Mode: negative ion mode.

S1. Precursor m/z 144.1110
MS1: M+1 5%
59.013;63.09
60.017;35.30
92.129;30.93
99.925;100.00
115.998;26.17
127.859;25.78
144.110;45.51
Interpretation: Composition C8H15O2-; not identified further. What was isolated is the M+1 isotope of that ion. RT = 1.5 min CE 35.

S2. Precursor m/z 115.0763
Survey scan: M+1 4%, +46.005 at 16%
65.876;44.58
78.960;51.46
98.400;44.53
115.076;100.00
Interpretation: Tentative composition C6H11O2-. This scan alone may not settle the call. Some main peaks are unassigned, so the spectrum may be mixed. RT = 1.5 min CE 35.

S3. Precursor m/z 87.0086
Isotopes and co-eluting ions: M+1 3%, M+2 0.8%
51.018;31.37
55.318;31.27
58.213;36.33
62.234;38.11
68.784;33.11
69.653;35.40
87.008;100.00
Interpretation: Tentative composition C3H3O3-. May be an in-source fragment. Some main peaks are unassigned, so the spectrum may be mixed. RT = 1.5 min CE 35.

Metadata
Source: Vibrio cholerae
MS platform: Thermo Fusion Orbitrap
Study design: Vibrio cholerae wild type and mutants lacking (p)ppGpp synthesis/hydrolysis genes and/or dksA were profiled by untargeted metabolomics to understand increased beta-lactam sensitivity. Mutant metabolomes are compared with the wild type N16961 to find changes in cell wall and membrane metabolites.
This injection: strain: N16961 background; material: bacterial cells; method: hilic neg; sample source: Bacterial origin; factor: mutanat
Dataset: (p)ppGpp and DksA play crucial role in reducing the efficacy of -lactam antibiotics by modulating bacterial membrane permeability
